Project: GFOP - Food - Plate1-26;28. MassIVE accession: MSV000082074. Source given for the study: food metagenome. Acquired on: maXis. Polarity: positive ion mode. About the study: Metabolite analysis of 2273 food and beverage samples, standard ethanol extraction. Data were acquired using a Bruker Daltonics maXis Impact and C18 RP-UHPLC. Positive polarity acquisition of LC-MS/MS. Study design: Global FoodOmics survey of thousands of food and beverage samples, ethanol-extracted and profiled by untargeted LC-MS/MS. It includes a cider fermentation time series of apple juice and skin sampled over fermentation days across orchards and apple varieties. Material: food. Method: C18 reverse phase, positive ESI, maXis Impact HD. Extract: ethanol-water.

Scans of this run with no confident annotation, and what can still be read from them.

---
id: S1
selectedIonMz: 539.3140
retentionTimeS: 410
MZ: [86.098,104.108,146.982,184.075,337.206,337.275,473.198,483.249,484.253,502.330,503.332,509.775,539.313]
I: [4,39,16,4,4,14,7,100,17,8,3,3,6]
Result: Tentative composition C29H48O7P+. Another ion of the same compound would help confirm this.

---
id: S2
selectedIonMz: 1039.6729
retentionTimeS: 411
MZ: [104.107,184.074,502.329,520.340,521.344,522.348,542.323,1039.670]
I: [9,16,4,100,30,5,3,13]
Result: Tentative composition C52H101N2O14P2+. Some main peaks are unassigned, so the spectrum may be mixed.

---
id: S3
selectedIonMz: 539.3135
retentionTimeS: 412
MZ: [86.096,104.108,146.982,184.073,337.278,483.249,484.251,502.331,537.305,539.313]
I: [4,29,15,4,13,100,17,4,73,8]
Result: Tentative composition C29H48O7P+. Another ion of the same compound would help confirm this. Some main peaks are unassigned, so the spectrum may be mixed.

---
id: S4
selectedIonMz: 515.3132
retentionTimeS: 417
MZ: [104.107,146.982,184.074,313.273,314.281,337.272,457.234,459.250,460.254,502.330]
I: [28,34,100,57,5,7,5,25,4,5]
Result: Precursor loses C4H8 to 459.250. Low-mass fragments fit 104.107 C5H14NO+. Possible markers: 104.107 (choline).

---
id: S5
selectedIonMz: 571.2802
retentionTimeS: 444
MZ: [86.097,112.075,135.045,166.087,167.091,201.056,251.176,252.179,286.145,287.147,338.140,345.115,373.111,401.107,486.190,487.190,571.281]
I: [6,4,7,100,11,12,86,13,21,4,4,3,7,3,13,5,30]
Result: Likely formula C34H38N2O6 ([M+H]+, ion C34H39N2O6+). Likely class: Benzodioxoles.
Fragment ions: 571.281: C34H39N2O6+ (precursor) | 338.140: C20H20NO4+ | 286.145: C17H20NO3+ | 251.176: C14H23N2O2+ | 166.087: C9H12NO2+ | 135.045: C8H7O2+ | 86.097: C5H12N+
Chance of each structure for C34H38N2O6 [M+H]+: O=C(C1C(C=Cc2ccc3c(c2)OCO3)C(C=Cc2ccc3c(c2)OCO3)C1C(=O)N1CCCCC1)N1CCCCC1: 0.18 | O=C(C1C(C=CC=Cc2ccc3c(c2)OCO3)C(c2ccc3c(c2)OCO3)C1C(=O)N1CCCCC1)N1CCCCC1 (in silico): 0.05 | other: 0.77

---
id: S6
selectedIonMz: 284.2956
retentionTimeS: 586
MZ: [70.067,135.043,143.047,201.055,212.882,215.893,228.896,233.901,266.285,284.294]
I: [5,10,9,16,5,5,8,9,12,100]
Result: Tentative composition C18H38NO+.

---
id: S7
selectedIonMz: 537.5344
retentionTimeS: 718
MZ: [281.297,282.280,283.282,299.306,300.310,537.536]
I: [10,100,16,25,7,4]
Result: Tentatively N-[2-(hexadecanoylamino)ethyl]hexadecanamide, CCCCCCCCCCCCCCCC(=O)NCCNC(=O)CCCCCCCCCCCCCCC or a related isomer (C34H68N2O2, [M+H]+). Likely class: Fatty Acyls.
Fragment ions: 537.536: C34H69N2O2+ (precursor) | 299.306: C18H39N2O+ | 282.280: C18H36NO+
Chance of each structure for C34H68N2O2 [M+H]+: N-[2-(hexadecanoylamino)ethyl]hexadecanamide, CCCCCCCCCCCCCCCC(=O)NCCNC(=O)CCCCCCCCCCCCCCC: 0.68 | other: 0.32
